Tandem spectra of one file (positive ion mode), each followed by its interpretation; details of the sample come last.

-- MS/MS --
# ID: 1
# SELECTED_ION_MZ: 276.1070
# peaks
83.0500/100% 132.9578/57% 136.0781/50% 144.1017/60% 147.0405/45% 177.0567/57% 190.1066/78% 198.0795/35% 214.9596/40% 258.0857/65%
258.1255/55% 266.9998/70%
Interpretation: Tentative composition C11H18NO7+. This scan alone may not settle the call. tR 1.3 min.

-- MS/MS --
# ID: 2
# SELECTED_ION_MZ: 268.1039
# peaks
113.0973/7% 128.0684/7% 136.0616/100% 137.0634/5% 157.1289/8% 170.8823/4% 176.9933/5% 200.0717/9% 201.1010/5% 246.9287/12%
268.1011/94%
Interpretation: C10H14N5O4+; most likely C10H13N5O4 as [M+H]+. No structure assigned. tR 0.5 min.
Peaks: m/z 268.1011 precursor | m/z 136.0616 C5H6N5+
Structure candidates for C10H13N5O4 [M+H]+, most likely first: 0.33 Adenosine, Nc1ncnc2c1ncn2C1OC(CO)C(O)C1O | 0.07 2-(6-aminopurin-9-yl)-5-methoxyoxolane-3,4-diol, COC1OC(n2cnc3c(N)ncnc32)C(O)C1O | 0.60 something else

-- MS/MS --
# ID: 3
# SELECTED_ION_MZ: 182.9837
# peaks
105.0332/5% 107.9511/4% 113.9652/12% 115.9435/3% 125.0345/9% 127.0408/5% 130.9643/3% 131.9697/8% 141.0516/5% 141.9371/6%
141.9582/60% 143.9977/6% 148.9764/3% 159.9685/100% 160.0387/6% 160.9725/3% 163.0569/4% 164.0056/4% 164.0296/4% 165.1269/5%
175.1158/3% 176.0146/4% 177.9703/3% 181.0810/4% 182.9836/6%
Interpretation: Reads as inorganic or metal-containing ion. tR 1.1 min.

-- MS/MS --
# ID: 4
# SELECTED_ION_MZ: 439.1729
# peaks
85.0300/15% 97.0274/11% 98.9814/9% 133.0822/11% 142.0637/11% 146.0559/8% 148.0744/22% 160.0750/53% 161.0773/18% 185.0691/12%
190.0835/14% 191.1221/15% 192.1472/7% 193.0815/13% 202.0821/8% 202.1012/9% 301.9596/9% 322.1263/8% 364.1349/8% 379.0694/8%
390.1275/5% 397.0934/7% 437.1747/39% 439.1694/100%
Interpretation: C20H27N2O9+; most likely C20H26N2O9 as [M+H]+. No structure assigned. This scan alone may not settle the call. tR 1.3 min.
Peaks: m/z 439.1694 precursor | m/z 364.1349 C18H22NO7+ | m/z 322.1263 C16H20NO6+ | m/z 193.0815 C6H13N2O5+ | m/z 185.0691 C11H9N2O+ | m/z 160.0750 C10H10NO+ | m/z 148.0744 C9H10NO+ | m/z 142.0637 C10H8N+ | m/z 97.0274 C5H5O2+
Structure candidates for C20H26N2O9 [M+H]+, most likely first: 0.16 CNCCc1c[nH]c2ccc(OC3OC(COC(=O)CC(=O)O)C(O)C(O)C3O)cc12 (in silico) | 0.84 something else

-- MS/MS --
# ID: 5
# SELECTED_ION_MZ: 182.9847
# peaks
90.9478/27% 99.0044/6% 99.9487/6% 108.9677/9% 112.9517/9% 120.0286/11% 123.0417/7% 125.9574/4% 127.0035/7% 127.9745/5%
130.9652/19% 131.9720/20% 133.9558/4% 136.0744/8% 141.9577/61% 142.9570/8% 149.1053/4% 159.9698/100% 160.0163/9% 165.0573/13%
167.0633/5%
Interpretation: Reads as inorganic or metal-containing ion. tR 0.4 min.

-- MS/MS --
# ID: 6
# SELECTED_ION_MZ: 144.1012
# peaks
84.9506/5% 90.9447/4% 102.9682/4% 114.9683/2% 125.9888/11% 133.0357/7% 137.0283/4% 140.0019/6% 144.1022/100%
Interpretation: Tentative composition C7H14NO2+. tR 0.4 min.

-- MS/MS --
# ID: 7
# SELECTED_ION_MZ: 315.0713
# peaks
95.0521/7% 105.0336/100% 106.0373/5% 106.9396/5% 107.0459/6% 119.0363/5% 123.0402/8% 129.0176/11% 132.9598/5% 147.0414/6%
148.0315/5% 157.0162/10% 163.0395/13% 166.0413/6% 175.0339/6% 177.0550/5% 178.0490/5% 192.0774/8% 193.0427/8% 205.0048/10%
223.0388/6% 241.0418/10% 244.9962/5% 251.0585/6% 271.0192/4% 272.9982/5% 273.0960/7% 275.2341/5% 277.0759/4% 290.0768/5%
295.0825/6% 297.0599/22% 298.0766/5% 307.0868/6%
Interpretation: Tentatively 2-benzoyloxy-3,4,5-trihydroxyhexanedioic acid, O=C(OC(C(=O)O)C(O)C(O)C(O)C(=O)O)c1ccccc1 (C13H14O9, [M+H]+). This scan alone may not settle the call. tR 1.2 min.
Peaks: m/z 297.0599 C13H13O8+ | m/z 177.0550 C10H9O3+ | m/z 163.0395 C9H7O3+ | m/z 129.0176 C5H5O4+ | m/z 105.0336 C7H5O+
Structure candidates for C13H14O9 [M+H]+, most likely first: 0.59 2-benzoyloxy-3,4,5-trihydroxyhexanedioic acid, O=C(OC(C(=O)O)C(O)C(O)C(O)C(=O)O)c1ccccc1 | 0.41 something else

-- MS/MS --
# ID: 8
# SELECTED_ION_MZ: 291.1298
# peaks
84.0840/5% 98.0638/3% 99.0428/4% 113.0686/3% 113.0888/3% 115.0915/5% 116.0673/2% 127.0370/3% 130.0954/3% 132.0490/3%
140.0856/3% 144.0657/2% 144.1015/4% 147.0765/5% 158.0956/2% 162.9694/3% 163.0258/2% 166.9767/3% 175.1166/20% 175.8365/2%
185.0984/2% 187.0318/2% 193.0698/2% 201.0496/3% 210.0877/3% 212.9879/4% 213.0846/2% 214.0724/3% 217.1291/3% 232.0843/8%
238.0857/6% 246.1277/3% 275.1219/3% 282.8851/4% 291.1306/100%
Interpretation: Tentative composition C10H19N4O6+. This scan alone may not settle the call. tR 0.3 min.

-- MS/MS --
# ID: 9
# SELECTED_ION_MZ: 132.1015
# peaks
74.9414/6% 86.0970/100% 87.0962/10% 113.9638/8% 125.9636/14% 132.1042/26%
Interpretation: Tentatively Leucine, CC(C)CC(N)C(=O)O or a related isomer (C6H13NO2, [M+H]+). tR 0.4 min.
Peaks: m/z 86.0970 C5H12N+
Structure candidates for C6H13NO2 [M+H]+, most likely first: 0.61 Leucine, CC(C)CC(N)C(=O)O | 0.07 Isoleucine, CCC(C)C(N)C(=O)O | 0.32 something else

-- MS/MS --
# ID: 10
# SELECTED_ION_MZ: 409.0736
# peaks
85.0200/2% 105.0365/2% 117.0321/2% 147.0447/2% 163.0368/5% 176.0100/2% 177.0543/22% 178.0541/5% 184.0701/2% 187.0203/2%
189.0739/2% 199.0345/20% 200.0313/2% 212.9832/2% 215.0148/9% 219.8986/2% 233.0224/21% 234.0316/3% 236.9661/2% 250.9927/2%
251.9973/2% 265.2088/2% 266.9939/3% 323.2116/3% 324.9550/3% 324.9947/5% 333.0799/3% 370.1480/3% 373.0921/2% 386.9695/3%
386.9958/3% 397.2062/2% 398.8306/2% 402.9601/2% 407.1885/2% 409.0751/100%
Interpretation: C16H18NaO11+; most likely C16H18O11 as [M+Na]+. No structure assigned. tR 1.3 min.
Peaks: m/z 409.0751 precursor | m/z 215.0148 C6H8NaO7+ | m/z 212.9832 C2H6NaO10+ | m/z 199.0345 C10H8NaO3+ | m/z 187.0203 C5H8NaO6+ | m/z 177.0543 C10H9O3+ | m/z 147.0447 C9H7O2+
Structure candidates for C16H18O11 [M+Na]+, most likely first: 0.33 O-Feruloylgalactaric acid, COc1cc(C=CC(=O)OC(C(=O)O)C(O)C(O)C(O)C(=O)O)ccc1O | 0.67 something else

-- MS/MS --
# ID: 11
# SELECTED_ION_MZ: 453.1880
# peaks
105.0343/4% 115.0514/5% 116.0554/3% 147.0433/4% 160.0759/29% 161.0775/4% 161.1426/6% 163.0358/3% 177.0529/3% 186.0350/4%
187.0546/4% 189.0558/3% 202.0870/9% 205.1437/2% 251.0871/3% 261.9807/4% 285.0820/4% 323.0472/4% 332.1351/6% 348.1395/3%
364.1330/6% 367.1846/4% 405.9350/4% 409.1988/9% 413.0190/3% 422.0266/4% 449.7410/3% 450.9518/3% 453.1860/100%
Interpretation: C21H29N2O9+; most likely C21H28N2O9 as [M+H]+. No structure assigned. This scan alone may not settle the call. tR 1.3 min.
Peaks: m/z 453.1860 precursor | m/z 409.1988 C20H29N2O7+ | m/z 367.1846 C18H27N2O6+ | m/z 323.0472 C13H11N2O8+ | m/z 251.0871 C8H15N2O7+ | m/z 205.1437 C10H21O4+ | m/z 202.0870 C12H12NO2+ | m/z 177.0529 C10H9O3+ | m/z 163.0358 C4H7N2O5+ | m/z 160.0759 C10H10NO+ | m/z 147.0433 C9H7O2+ | m/z 105.0343 C7H5O+
Structure candidates for C21H28N2O9 [M+H]+, most likely first: 0.10 CN(C)CCc1c[nH]c2ccc(OC3OC(COC(=O)CC(=O)O)C(O)C(O)C3O)cc12 (in silico) | 0.05 CN(C)CCc1c[nH]c2cccc(OC3OC(COC(=O)CC(=O)O)C(O)C(O)C3O)c12 (in silico) | 0.85 something else

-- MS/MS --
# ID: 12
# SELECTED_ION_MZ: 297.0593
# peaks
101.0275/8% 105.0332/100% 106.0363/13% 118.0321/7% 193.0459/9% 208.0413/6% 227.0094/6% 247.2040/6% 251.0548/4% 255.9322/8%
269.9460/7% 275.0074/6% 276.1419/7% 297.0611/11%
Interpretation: C13H13O8+; most likely C13H12O8 as [M+H]+. No structure assigned. This scan alone may not settle the call. tR 1.2 min.
Peaks: m/z 297.0611 precursor | m/z 251.0548 C12H11O6+ | m/z 105.0332 C7H5O+
Structure candidates for C13H12O8 [M+H]+, most likely first: 0.08 2-(2-benzoyloxy-2-oxoethyl)-2-hydroxybutanedioic acid, O=C(O)CC(O)(CC(=O)OC(=O)c1ccccc1)C(=O)O | 0.05 2-benzoyloxypropane-1,2,3-tricarboxylic acid, O=C(O)CC(CC(=O)O)(OC(=O)c1ccccc1)C(=O)O | 0.87 something else

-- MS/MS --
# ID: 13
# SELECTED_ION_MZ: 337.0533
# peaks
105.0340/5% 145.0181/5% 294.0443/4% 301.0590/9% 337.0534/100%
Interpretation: Ion formula C13H14NaO9+; adduct and structure open. This ion alone may not settle the call. tR 1.2 min.

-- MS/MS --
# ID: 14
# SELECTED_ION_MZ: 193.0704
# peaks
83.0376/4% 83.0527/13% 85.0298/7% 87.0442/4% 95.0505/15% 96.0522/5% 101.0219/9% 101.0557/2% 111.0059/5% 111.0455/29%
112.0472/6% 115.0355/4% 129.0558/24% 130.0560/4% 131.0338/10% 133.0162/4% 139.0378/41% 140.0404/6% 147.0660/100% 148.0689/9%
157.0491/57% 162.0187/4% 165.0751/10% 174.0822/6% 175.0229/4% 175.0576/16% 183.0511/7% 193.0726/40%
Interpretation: Tentatively Quinic acid, O=C(O)C1(O)CC(O)C(O)C(O)C1 or a related isomer (C7H12O6, [M+H]+). This scan alone may not settle the call. tR 0.3 min.
Peaks: m/z 165.0751 C6H13O5+ | m/z 157.0491 C7H9O4+ | m/z 147.0660 C6H11O4+ | m/z 139.0378 C7H7O3+ | m/z 131.0338 C5H7O4+ | m/z 111.0059 C5H3O3+ | m/z 101.0219 C4H5O3+
Structure candidates for C7H12O6 [M+H]+, most likely first: 0.42 Quinic acid, O=C(O)C1(O)CC(O)C(O)C(O)C1 | 0.05 4,5-dihydroxy-6-(hydroxymethyl)oxane-2-carboxylic acid, O=C(O)C1CC(O)C(O)C(CO)O1 | 0.04 1,2,3,4-tetrahydroxycyclohexane-1-carboxylic acid, O=C(O)C1(O)CCC(O)C(O)C1O | 0.49 something else

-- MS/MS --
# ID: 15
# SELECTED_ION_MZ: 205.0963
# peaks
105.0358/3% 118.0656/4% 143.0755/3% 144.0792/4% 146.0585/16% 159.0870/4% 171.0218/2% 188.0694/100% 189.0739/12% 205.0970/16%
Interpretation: [M+H]+ of C11H12N2O2, probably Tryptophan, NC(Cc1c[nH]c2ccccc12)C(=O)O. This scan alone may not settle the call. tR 1.3 min.
Peaks: m/z 205.0970 precursor | m/z 188.0694 C11H10NO2+ | m/z 146.0585 C9H8NO+ | m/z 144.0792 C10H10N+
Structure candidates for C11H12N2O2 [M+H]+, most likely first: 0.72 Tryptophan, NC(Cc1c[nH]c2ccccc12)C(=O)O | 0.28 something else

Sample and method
Sample origin: Citrus sinensis
Instrument: maXis 4G
Sample: material: leaf; extract: ethanol (100%)
Study: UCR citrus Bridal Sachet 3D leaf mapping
